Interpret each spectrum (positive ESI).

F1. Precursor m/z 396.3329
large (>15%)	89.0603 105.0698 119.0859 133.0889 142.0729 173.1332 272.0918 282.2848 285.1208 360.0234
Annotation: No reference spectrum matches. Formula: undetermined. Low-mass fragments fit 173.1332 C13H17+, 119.0859 C9H11+, 105.0698 C8H9+, 89.0603 C4H9O2+. Commonly read as 89.0603 (polyethylene glycol unit), though other structures fit.

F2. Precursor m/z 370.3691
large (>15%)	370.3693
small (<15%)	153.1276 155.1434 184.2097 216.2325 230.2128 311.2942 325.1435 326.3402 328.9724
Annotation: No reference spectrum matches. Formula: undetermined. Losses from the precursor: C3H9N to 311.2942. Low-mass fragments fit 155.1434 C10H19O+, 153.1276 C10H17O+.

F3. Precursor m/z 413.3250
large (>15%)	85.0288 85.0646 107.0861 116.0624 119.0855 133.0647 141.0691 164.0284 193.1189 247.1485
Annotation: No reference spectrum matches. Ranked ion formulas (unconfirmed): C24H45O5+, score 0.13. Low-mass fragments fit 119.0855 C9H11+, 107.0861 C8H11+, 85.0646 C5H9O+, 85.0288 C4H5O2+.

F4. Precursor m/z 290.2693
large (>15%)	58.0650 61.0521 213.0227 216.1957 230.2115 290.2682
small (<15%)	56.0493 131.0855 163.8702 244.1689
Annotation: Ion formula probably C16H36NO3+.
Chance of each structure for C16H32O3 [M+NH4]+: 29% 16-hydroxypalmitic acid, O=C(O)CCCCCCCCCCCCCCCO; 71% something else
Peaks: m/z 56.0493 C3H6N+; m/z 58.0650 C3H8N+; m/z 216.1957 C12H26NO2+ (C4H10O lost); m/z 230.2115 C13H28NO2+ (C3H8O lost); m/z 290.2682 C16H36NO3+ (precursor)

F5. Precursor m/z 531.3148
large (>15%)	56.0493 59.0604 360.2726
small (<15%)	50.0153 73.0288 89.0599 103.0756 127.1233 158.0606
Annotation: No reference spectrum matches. Ranked ion formulas (unconfirmed): C23H43N6O8+, score 0.10. Low-mass fragments fit 127.1233 C7H15N2+, 103.0756 C5H11O2+, 89.0599 C4H9O2+, 59.0604 C2H7N2+, 56.0493 C3H6N+.

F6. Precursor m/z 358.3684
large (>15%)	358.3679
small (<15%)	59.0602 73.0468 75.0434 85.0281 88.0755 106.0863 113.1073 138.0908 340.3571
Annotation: Composition C22H48NO2+; not identified further.

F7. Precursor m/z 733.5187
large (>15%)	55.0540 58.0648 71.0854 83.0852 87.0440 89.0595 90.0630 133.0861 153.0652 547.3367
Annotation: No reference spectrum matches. Formula: undetermined. Low-mass fragments fit 133.0861 C6H13O3+, 89.0595 C4H9O2+, 87.0440 C4H7O2+, 83.0852 C6H11+, 71.0854 C5H11+, 58.0648 C3H8N+, 55.0540 C4H7+. Commonly read as 133.0861 (polyethylene glycol unit), 89.0595 (polyethylene glycol unit), though other structures fit.

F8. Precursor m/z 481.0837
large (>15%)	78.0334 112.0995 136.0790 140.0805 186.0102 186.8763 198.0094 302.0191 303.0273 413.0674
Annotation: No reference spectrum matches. Formula: undetermined. Low-mass fragments fit 78.0334 C5H4N+.

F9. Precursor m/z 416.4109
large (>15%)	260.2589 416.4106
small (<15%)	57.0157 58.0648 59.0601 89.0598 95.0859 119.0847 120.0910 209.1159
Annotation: Ion formula probably C25H54NO3+.
Peaks: m/z 58.0648 C3H8N+; m/z 95.0859 C7H11+; m/z 119.0847 C9H11+; m/z 260.2589 C15H34NO2+; m/z 416.4106 C25H54NO3+ (precursor)

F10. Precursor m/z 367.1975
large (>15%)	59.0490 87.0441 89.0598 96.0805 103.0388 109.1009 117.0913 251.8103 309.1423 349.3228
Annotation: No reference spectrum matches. Formula: undetermined. Low-mass fragments fit 117.0913 C6H13O2+, 109.1009 C8H13+, 103.0388 C4H7O3+, 96.0805 C6H10N+, 89.0598 C4H9O2+, 87.0441 C4H7O2+, 59.0490 C3H7O+. Commonly read as 89.0598 (polyethylene glycol unit), though other structures fit.

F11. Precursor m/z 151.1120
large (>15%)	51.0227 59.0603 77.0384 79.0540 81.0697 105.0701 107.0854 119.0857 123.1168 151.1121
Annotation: Composition C10H15O+; not identified further.
Peaks: m/z 51.0227 C4H3+; m/z 77.0384 C6H5+ (C4H10O lost); m/z 79.0540 C6H7+ (C4H8O lost); m/z 81.0697 C6H9+ (C4H6O lost); m/z 105.0701 C8H9+ (C2H6O lost); m/z 107.0854 C8H11+ (C2H4O lost); m/z 119.0857 C9H11+ (CH4O lost); m/z 123.1168 C9H15+ (CO lost); m/z 151.1121 C10H15O+ (precursor)

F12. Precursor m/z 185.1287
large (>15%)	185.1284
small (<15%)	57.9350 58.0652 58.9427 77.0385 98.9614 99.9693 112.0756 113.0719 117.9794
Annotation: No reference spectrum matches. Formula: undetermined. Low-mass fragments fit 112.0756 C6H10NO+, 77.0385 C6H5+, 58.0652 C3H8N+.

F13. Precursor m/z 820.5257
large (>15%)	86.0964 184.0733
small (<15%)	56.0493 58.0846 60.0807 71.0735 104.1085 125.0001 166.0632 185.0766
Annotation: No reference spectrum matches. Formula: undetermined. Low-mass fragments fit 86.0964 C5H12N+, 60.0807 C3H10N+.

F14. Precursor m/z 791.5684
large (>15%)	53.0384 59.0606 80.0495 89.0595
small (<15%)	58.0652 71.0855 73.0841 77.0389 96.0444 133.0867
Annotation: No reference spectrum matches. Formula: undetermined. Low-mass fragments fit 96.0444 C5H6NO+, 89.0595 C4H9O2+, 80.0495 C5H6N+, 77.0389 C6H5+, 71.0855 C5H11+, 59.0606 C2H7N2+, 58.0652 C3H8N+, 53.0384 C4H5+. Commonly read as 89.0595 (polyethylene glycol unit), though other structures fit.

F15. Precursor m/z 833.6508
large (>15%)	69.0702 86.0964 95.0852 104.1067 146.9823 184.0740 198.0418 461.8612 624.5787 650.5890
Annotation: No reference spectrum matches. Formula: undetermined. Low-mass fragments fit 104.1067 C5H14NO+, 95.0852 C7H11+, 86.0964 C5H12N+, 69.0702 C5H9+. Commonly read as 104.1067 (choline), though other structures fit.

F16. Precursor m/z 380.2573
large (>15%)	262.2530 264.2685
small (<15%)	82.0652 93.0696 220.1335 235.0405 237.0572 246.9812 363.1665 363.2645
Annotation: Composition C18H39NO5P+; not identified further.

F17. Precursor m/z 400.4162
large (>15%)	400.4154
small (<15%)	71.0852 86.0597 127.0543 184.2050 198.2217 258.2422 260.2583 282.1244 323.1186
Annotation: Ion formula probably C25H54NO2+.
Chance of each structure: 30% didecyl-[2-(2-hydroxyethoxy)ethyl]-methylazanium, CCCCCCCCCC[N+](C)(CCCCCCCCCC)CCOCCO as [M]+; 4% Pentacosanoic acid, CCCCCCCCCCCCCCCCCCCCCCCCC(=O)O as [M+NH4]+; 66% something else
Peaks: m/z 71.0852 C5H11+; m/z 86.0597 C4H8NO+; m/z 184.2050 C12H26N+; m/z 198.2217 C13H28N+; m/z 258.2422 C15H32NO2+; m/z 260.2583 C15H34NO2+; m/z 400.4154 C25H54NO2+ (precursor)

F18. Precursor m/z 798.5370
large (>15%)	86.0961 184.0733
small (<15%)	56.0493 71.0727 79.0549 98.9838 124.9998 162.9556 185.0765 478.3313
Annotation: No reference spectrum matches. Formula: undetermined. Low-mass fragments fit 86.0961 C5H12N+, 56.0493 C3H6N+.

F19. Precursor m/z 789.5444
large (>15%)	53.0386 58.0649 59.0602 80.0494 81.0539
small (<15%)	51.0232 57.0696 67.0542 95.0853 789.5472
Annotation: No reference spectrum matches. Formula: undetermined. Low-mass fragments fit 95.0853 C7H11+, 80.0494 C5H6N+, 67.0542 C5H7+, 59.0602 C2H7N2+, 58.0649 C3H8N+, 57.0696 C4H9+, 53.0386 C4H5+, 51.0232 C4H3+.

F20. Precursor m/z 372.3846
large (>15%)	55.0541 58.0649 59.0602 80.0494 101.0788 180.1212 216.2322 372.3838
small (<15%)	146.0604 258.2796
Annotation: Ion formula probably C23H50NO2+.

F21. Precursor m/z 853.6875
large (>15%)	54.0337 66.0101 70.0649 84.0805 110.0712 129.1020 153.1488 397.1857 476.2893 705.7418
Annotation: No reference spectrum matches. Formula: undetermined. Low-mass fragments fit 110.0712 C5H8N3+, 84.0805 C5H10N+, 70.0649 C4H8N+, 54.0337 C3H4N+. Commonly read as 110.0712 (histidine immonium), 84.0805 (lysine or pipecolate immonium), 70.0649 (proline immonium), though other structures fit.

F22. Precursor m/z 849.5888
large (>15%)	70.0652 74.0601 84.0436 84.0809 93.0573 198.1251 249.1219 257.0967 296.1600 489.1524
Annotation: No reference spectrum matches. Formula: undetermined. Low-mass fragments fit 84.0809 C5H10N+, 74.0601 C3H8NO+, 70.0652 C4H8N+. Commonly read as 84.0809 (lysine or pipecolate immonium), 70.0652 (proline immonium), though other structures fit.

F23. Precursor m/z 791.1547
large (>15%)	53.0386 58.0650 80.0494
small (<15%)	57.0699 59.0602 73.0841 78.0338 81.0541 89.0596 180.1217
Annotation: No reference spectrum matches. Formula: undetermined. Low-mass fragments fit 89.0596 C4H9O2+, 80.0494 C5H6N+, 78.0338 C5H4N+, 59.0602 C2H7N2+, 58.0650 C3H8N+, 57.0699 C4H9+, 53.0386 C4H5+.

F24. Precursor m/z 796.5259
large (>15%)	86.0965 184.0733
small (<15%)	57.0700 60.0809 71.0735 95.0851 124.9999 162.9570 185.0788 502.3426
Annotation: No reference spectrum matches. Formula: undetermined. Low-mass fragments fit 86.0965 C5H12N+, 60.0809 C3H10N+.

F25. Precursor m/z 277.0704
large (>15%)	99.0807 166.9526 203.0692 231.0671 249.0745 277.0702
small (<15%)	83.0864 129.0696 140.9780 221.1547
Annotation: Ion formula probably C14H13O6+.
Peaks: m/z 129.0696 C10H9+; m/z 203.0692 C12H11O3+ (C2H2O3 lost); m/z 249.0745 C13H13O5+ (CO lost); m/z 277.0702 C14H13O6+ (precursor)

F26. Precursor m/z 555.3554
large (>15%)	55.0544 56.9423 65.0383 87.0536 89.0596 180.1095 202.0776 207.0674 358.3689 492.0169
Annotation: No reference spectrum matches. Formula: undetermined. Low-mass fragments fit 89.0596 C4H9O2+, 65.0383 C5H5+, 55.0544 C4H7+. Commonly read as 89.0596 (polyethylene glycol unit), though other structures fit.

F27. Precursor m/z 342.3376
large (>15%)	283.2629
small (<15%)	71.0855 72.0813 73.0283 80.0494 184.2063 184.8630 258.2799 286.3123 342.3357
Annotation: Likely hexadecanoylcholine, CCCCCCCCCCCCCCCC(=O)OCC[N+](C)(C)C or a close isomer (C21H44NO2, [M]+).
Chance of each structure for C21H44NO2 [M]+: 80% hexadecanoylcholine, CCCCCCCCCCCCCCCC(=O)OCC[N+](C)(C)C; 20% something else
Peaks: m/z 80.0494 C5H6N+; m/z 283.2629 C18H35O2+ (C3H9N lost); m/z 342.3357 C21H44NO2+ (precursor)

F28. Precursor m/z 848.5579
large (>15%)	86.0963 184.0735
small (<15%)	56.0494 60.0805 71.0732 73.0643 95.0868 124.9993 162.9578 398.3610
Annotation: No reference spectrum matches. Formula: undetermined. Low-mass fragments fit 86.0963 C5H12N+, 60.0805 C3H10N+.

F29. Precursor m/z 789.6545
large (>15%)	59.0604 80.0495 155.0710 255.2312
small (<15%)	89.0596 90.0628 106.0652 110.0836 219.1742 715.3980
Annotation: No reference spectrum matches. Formula: undetermined. Low-mass fragments fit 106.0652 C7H8N+, 89.0596 C4H9O2+, 80.0495 C5H6N+, 59.0604 C2H7N2+.

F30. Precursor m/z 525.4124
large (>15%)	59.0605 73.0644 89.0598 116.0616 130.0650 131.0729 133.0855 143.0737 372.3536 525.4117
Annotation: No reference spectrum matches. Formula: undetermined. Low-mass fragments fit 130.0650 C9H8N+, 89.0598 C4H9O2+, 59.0605 C2H7N2+. Commonly read as 130.0650 (indole methylene), 89.0598 (polyethylene glycol unit), though other structures fit.

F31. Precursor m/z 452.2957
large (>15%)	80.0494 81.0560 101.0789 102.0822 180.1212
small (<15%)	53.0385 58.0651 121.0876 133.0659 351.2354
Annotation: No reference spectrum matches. Formula: undetermined. Low-mass fragments fit 80.0494 C5H6N+, 58.0651 C3H8N+, 53.0385 C4H5+.

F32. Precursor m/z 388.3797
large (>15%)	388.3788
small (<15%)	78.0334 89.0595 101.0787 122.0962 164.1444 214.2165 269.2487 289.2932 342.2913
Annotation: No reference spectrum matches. Formula: undetermined. Low-mass fragments fit 122.0962 C8H12N+, 89.0595 C4H9O2+, 78.0334 C5H4N+. Commonly read as 89.0595 (polyethylene glycol unit), though other structures fit.

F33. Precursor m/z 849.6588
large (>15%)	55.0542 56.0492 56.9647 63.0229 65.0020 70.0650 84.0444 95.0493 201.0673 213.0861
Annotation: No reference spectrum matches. Formula: undetermined. Low-mass fragments fit 95.0493 C6H7O+, 84.0444 C4H6NO+, 70.0650 C4H8N+, 63.0229 C5H3+, 56.0492 C3H6N+, 55.0542 C4H7+. Commonly read as 84.0444 (glutamate or glutamine fragment), 70.0650 (proline immonium), though other structures fit.

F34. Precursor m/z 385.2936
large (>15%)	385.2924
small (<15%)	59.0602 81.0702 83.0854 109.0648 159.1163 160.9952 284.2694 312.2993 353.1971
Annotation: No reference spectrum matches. Formula: undetermined. Low-mass fragments fit 159.1163 C12H15+, 109.0648 C7H9O+, 83.0854 C6H11+, 81.0702 C6H9+, 59.0602 C2H7N2+.
